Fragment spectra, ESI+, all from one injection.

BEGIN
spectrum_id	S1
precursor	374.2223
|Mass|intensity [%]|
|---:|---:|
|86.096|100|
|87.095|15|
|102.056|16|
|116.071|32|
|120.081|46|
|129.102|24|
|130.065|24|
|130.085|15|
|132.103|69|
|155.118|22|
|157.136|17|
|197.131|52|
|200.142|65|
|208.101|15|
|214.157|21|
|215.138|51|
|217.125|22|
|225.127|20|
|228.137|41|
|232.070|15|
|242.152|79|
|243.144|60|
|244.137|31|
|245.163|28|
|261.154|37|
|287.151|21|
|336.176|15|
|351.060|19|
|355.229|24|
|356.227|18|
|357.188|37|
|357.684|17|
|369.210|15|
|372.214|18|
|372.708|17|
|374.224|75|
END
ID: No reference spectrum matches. No confident formula. By mass alone: 132.103 C6H14NO2+, 120.081 C8H10N+, 116.071 C5H10NO2+, 102.056 C4H8NO2+, 86.096 C5H12N+. Commonly read as 120.081 (phenylalanine immonium), 86.096 (leucine or isoleucine immonium), though other structures fit. It comes off at 2.7 min.

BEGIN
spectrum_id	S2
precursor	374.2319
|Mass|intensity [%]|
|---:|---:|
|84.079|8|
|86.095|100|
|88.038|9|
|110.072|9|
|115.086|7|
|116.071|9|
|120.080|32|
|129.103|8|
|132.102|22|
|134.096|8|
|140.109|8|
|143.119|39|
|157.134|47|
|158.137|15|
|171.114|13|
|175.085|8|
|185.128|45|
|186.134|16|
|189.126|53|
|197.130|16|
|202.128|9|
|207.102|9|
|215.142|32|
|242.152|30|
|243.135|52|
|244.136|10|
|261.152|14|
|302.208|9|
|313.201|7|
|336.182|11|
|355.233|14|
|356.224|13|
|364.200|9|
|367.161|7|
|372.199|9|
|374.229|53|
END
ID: Tentative composition C17H32N3O6+. (p = 0.59). It comes off at 2.8 min.
Peak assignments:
m/z 374.229 precursor
m/z 302.208 C14H28N3O4+ (C3H4O2 lost)
m/z 243.135 C11H19N2O4+
m/z 242.152 C11H20N3O3+
m/z 215.142 C15H19O+
m/z 197.130 C10H17N2O2+
m/z 189.126 C11H15N3+•
m/z 185.128 C9H17N2O2+
m/z 171.114 C8H15N2O2+
m/z 157.134 C8H17N2O+
m/z 143.119 C7H15N2O+
m/z 140.109 C8H14NO+
m/z 134.096 C9H12N+
m/z 132.102 C6H14NO2+
m/z 129.103 C6H13N2O+
m/z 120.080 C8H10N+
m/z 116.071 C5H10NO2+
m/z 115.086 C5H11N2O+
m/z 110.072 C5H8N3+

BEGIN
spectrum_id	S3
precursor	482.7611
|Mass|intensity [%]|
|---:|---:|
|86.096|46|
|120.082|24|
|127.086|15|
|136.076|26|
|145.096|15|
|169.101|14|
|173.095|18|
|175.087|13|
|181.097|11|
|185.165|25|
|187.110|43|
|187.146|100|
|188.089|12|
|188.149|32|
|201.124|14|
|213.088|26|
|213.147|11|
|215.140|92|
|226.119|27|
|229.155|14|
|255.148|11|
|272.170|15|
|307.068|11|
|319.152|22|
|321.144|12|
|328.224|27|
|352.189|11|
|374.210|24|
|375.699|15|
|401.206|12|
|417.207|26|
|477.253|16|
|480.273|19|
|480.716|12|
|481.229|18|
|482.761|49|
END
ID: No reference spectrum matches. No confident formula. By mass alone: 145.096 C6H13N2O2+, 120.082 C8H10N+, 86.096 C5H12N+. Commonly read as 120.082 (phenylalanine immonium), 86.096 (leucine or isoleucine immonium), though other structures fit. It comes off at 2.9 min.

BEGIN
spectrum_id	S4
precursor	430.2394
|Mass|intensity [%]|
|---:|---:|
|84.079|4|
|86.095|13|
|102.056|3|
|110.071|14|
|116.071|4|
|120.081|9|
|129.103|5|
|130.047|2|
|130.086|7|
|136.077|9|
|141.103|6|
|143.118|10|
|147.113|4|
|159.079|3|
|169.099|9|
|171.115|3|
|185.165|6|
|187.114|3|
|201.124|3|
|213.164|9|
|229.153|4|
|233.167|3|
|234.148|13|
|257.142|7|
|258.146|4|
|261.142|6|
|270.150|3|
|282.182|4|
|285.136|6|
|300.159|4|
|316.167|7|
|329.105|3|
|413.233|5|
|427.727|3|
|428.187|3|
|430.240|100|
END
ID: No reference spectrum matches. No confident formula. By mass alone: 147.113 C6H15N2O2+, 136.077 C8H10NO+, 120.081 C8H10N+, 116.071 C5H10NO2+, 110.071 C5H8N3+, 102.056 C4H8NO2+. Commonly read as 136.077 (tyrosine immonium), 120.081 (phenylalanine immonium), 110.071 (histidine immonium), though other structures fit. It comes off at 2.9 min.

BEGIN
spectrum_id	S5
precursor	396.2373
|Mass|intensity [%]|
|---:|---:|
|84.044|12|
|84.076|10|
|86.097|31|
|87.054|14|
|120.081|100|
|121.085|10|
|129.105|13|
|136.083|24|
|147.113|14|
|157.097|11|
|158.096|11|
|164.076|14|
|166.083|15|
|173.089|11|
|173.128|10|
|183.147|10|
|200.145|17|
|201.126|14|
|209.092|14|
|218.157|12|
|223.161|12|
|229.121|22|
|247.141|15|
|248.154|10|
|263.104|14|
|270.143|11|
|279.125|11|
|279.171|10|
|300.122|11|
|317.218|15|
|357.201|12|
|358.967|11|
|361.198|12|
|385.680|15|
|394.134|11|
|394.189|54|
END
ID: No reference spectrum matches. No confident formula. Precursor loses H2O + NH3 to 361.198. By mass alone: 158.096 C11H12N+, 147.113 C6H15N2O2+, 120.081 C8H10N+, 86.097 C5H12N+, 84.044 C4H6NO+. Commonly read as 120.081 (phenylalanine immonium), 86.097 (leucine or isoleucine immonium), though other structures fit. It comes off at 3.0 min.

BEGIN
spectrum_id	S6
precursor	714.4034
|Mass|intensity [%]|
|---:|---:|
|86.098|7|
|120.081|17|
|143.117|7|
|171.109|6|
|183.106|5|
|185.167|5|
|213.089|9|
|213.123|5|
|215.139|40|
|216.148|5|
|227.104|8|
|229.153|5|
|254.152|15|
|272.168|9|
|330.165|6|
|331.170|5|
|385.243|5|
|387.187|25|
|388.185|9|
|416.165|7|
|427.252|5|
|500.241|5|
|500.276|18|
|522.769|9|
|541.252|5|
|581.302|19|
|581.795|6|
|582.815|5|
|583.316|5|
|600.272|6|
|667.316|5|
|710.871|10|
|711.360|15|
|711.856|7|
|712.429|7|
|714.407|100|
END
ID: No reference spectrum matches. No confident formula. By mass alone: 120.081 C8H10N+, 86.098 C5H12N+. Commonly read as 120.081 (phenylalanine immonium), 86.098 (leucine or isoleucine immonium), though other structures fit. It comes off at 3.1 min.

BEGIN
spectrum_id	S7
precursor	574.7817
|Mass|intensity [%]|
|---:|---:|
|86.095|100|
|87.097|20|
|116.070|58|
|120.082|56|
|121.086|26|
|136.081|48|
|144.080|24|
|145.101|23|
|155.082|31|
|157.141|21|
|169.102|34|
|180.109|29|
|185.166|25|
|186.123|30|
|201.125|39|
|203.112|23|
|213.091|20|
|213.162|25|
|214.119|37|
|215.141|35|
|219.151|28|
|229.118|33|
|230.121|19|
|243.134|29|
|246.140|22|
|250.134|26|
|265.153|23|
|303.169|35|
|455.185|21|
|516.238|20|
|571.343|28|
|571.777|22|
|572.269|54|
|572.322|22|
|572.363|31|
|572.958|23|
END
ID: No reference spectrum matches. No confident formula. By mass alone: 169.102 C13H13+, 120.082 C8H10N+, 116.070 C5H10NO2+. Commonly read as 120.082 (phenylalanine immonium), though other structures fit. It comes off at 3.3 min.

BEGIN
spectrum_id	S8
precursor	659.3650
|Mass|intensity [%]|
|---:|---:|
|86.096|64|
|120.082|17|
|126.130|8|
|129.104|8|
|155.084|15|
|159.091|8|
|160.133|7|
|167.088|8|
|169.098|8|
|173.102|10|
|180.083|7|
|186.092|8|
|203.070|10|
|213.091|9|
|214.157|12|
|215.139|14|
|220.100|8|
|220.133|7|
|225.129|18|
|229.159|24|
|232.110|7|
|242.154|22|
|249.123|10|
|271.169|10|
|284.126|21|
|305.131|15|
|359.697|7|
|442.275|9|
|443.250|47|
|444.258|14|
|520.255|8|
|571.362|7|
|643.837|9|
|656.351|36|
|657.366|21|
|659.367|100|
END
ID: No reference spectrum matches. No confident formula. By mass alone: 120.082 C8H10N+, 86.096 C5H12N+. Commonly read as 120.082 (phenylalanine immonium), 86.096 (leucine or isoleucine immonium), though other structures fit. It comes off at 3.3 min.

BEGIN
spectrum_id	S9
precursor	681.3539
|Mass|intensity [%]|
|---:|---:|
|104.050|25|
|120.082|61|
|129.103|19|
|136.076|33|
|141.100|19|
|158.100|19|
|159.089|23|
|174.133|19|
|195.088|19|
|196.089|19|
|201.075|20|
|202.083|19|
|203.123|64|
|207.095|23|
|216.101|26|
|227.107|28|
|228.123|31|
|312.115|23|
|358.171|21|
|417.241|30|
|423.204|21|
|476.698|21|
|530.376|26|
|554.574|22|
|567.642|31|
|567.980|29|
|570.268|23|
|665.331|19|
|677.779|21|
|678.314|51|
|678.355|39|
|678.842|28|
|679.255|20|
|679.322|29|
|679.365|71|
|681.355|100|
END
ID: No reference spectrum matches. No confident formula. By mass alone: 120.082 C8H10N+, 104.050 C7H6N+. Commonly read as 120.082 (phenylalanine immonium), though other structures fit. It comes off at 3.6 min.

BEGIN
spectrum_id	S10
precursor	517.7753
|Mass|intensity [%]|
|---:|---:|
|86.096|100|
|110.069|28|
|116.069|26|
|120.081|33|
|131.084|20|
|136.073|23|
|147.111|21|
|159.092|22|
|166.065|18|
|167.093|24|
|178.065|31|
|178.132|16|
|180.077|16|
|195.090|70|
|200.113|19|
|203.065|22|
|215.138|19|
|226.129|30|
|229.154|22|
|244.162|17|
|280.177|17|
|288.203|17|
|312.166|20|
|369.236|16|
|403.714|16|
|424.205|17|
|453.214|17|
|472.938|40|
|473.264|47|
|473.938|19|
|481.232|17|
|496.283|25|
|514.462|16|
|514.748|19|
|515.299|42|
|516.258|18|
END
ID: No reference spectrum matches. No confident formula. By mass alone: 120.081 C8H10N+, 86.096 C5H12N+. Commonly read as 120.081 (phenylalanine immonium), 86.096 (leucine or isoleucine immonium), though other structures fit. It comes off at 3.7 min.

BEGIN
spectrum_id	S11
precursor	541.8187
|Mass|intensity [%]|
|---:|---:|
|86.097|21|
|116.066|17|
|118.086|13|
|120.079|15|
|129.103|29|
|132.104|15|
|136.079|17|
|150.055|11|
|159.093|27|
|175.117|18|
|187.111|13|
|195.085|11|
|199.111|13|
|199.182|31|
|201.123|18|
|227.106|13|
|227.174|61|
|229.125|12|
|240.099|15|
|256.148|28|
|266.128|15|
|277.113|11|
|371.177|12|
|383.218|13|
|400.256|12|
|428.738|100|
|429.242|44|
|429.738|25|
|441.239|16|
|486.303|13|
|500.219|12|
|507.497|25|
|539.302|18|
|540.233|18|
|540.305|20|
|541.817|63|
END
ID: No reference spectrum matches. No confident formula. By mass alone: 118.086 C5H12NO2+, 86.097 C5H12N+. Commonly read as 86.097 (leucine or isoleucine immonium), though other structures fit. It comes off at 3.8 min.

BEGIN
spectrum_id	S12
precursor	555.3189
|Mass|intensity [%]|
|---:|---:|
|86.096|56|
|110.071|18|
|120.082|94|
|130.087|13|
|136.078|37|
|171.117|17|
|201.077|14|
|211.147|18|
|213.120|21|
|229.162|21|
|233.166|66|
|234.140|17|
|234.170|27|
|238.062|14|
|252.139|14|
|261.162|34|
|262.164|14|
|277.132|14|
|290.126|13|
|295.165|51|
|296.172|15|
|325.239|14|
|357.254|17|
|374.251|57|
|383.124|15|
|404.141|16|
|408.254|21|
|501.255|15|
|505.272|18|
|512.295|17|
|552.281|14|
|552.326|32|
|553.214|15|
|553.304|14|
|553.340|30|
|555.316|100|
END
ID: Tentative composition C30H43N4O6+. (p = 0.84). It comes off at 3.9 min.
Peak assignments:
m/z 555.316 precursor
m/z 408.254 C26H34NO3+
m/z 383.124 C20H19N2O6+
m/z 374.251 C26H32NO+
m/z 357.254 C22H33N2O2+
m/z 296.172 C15H24N2O4+•
m/z 295.165 C15H23N2O4+
m/z 290.126 C15H18N2O4+•
m/z 277.132 C18H17N2O+
m/z 261.162 C15H21N2O2+
m/z 252.139 C17H18NO+
m/z 238.062 C13H8N3O2+
m/z 234.140 C18H18+•
m/z 233.166 C14H21N2O+
m/z 213.120 C5H17N4O5+
m/z 211.147 C16H19+
m/z 171.117 C13H15+
m/z 130.087 C6H12NO2+
m/z 120.082 C8H10N+
m/z 110.071 C5H8N3+
m/z 86.096 C5H12N+

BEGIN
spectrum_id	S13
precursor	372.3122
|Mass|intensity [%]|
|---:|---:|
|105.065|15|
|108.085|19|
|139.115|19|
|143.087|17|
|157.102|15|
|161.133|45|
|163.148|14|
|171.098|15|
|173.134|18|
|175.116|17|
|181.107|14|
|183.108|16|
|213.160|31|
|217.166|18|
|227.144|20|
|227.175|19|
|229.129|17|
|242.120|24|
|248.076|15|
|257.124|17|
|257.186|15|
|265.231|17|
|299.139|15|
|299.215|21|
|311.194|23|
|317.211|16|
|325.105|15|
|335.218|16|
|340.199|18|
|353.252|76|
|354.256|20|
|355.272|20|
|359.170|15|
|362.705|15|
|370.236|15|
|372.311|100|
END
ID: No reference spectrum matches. No confident formula. By mass alone: 163.148 C12H19+, 161.133 C12H17+, 157.102 C12H13+, 143.087 C11H11+, 105.065 C3H9N2O2+. It comes off at 4.2 min.

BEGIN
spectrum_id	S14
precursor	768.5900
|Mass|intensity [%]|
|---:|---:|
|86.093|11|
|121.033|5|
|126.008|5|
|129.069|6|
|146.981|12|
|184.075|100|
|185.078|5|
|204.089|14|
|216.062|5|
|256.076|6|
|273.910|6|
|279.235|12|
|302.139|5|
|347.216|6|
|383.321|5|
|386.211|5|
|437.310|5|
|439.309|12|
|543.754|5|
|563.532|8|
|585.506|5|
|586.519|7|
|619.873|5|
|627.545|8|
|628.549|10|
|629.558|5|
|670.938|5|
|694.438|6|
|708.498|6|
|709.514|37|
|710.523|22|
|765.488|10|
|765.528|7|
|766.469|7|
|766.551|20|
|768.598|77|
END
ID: Ion C44H83NO7P+, likely [M+H]+ of C44H82NO7P; structure open. Likely class: Glycerophospholipids. (p = 0.74). It comes off at 9.6 min.
Peak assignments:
m/z 768.598 precursor
m/z 710.523 C41H75O7P+•
m/z 709.514 C41H74O7P+ (C3H9N lost)
m/z 586.519 C38H68NO3+
m/z 302.139 C17H20NO4+
m/z 184.075 C5H15NO4P+
m/z 129.069 C10H9+

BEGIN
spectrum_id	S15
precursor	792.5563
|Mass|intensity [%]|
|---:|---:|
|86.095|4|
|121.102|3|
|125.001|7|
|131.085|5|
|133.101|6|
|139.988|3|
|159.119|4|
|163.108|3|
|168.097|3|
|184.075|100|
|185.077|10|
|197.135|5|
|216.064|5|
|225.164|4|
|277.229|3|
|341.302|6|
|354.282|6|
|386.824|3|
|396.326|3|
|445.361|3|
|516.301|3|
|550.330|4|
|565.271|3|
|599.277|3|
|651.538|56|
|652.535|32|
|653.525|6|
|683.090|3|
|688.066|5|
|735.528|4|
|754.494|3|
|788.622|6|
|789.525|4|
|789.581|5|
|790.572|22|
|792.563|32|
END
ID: Tentative composition C45H79NO8P+. (p = 0.75). It comes off at 10.3 min.
Peak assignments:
m/z 792.563 precursor
m/z 653.525 C39H74O5P+
m/z 652.535 C42H70NO4+
m/z 651.538 C43H71O4+
m/z 354.282 C24H36NO+
m/z 216.064 C5H15NO6P+
m/z 184.075 C5H15NO4P+
m/z 133.101 C10H13+
m/z 131.085 C10H11+
m/z 125.001 C2H6O4P+

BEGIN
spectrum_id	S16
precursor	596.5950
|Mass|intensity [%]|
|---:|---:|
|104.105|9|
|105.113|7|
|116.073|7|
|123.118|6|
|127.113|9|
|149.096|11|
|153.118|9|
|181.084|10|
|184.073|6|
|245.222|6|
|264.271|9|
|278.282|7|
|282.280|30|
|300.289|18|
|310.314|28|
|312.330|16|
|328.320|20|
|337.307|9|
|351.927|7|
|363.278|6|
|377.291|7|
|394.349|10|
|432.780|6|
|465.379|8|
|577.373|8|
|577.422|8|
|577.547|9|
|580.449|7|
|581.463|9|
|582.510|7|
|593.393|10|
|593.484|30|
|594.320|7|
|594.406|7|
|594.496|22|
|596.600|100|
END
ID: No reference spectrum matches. No confident formula. By mass alone: 127.113 C8H15O+, 123.118 C9H15+, 105.113 C3H13N4+. It comes off at 10.9 min.

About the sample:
Species: Mus musculus
Acquired on: maXis
Preparation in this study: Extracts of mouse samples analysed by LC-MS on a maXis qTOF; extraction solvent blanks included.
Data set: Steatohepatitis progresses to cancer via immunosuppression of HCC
Tags: HCC, NAFLD, NASH
Accession: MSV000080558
